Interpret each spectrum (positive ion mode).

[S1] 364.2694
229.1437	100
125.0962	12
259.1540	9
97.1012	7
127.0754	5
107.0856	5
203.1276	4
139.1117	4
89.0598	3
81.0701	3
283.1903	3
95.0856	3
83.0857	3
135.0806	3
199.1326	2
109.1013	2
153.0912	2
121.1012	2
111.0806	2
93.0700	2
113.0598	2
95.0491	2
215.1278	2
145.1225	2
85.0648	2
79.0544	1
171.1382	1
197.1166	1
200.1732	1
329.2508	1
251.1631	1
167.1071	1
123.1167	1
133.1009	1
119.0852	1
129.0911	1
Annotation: C18H38NO6+; most likely C18H34O6 as [M+NH4]+. No structure assigned. Much of the strong signal is not assigned to this ion. Observed at 10.4 min.

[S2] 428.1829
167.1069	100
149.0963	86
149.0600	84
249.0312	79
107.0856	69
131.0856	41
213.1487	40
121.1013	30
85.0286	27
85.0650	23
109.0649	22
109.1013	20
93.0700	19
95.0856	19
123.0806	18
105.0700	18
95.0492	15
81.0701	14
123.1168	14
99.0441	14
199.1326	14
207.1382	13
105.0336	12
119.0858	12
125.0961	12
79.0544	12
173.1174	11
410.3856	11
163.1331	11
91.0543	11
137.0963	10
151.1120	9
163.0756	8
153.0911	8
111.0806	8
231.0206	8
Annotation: Fragments with one fitting formula: 173.1174 C9H17O3+, 167.1069 C10H15O2+, 163.1331 C8H19O3+, 153.0911 C9H13O2+, 151.1120 C10H15O+, 149.0963 C10H13O+, 137.0963 C9H13O+, 131.0856 C10H11+, 125.0961 C8H13O+, 123.1168 C9H15+, 123.0806 C8H11O+, 121.1013 C9H13+, 119.0858 C9H11+, 111.0806 C7H11O+, 109.1013 C8H13+, 109.0649 C7H9O+, 107.0856 C8H11+, 105.0700 C8H9+, 99.0441 C5H7O2+, 95.0856 C7H11+, 95.0492 C6H7O+, 93.0700 C7H9+, 91.0543 C7H7+, 85.0650 C5H9O+, 85.0286 C4H5O2+, 81.0701 C6H9+, 79.0544 C6H7+. Observed at 10.4 min.

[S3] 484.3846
89.0598	100	C4H9O2+
133.0860	63	C6H13O3+
327.2017	21	C14H31O8+ loss of C10H23N
85.1013	17	C6H13+
177.1123	17	C8H17O4+
467.3583	11	C24H51O8+ loss of NH3
283.1756	4
87.0442	3
239.1487	3
273.2428	3
221.1381	3
229.2165	3
117.0911	3
83.0857	2
99.1169	2
141.1638	2
154.1226	2
107.0704	2
484.3899	1	precursor
107.0856	1
195.1227	1
131.0704	1
123.1169	1
149.0962	1
95.0857	1
163.0753	1
167.1070	1
121.1013	1
151.0968	1
Annotation: Tentatively CCCCCCCCCCOCCOCCOCCOCCOCCOCCOCCO or a related isomer (C24H50O8, [M+NH4]+). Observed at 10.4 min.
Candidates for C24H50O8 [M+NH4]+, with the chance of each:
  65% CCCCCCCCCCOCCOCCOCCOCCOCCOCCOCCO
  35% other

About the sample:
Source given for the study: environmental samples
Acquired on: Q Exactive
Study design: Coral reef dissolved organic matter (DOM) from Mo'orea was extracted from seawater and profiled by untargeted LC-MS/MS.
Material: seawater DOM (PPL extract)
Method: Q Exactive LC-MS/MS, PPL extract
Setting: coral reef, Mo'orea
Data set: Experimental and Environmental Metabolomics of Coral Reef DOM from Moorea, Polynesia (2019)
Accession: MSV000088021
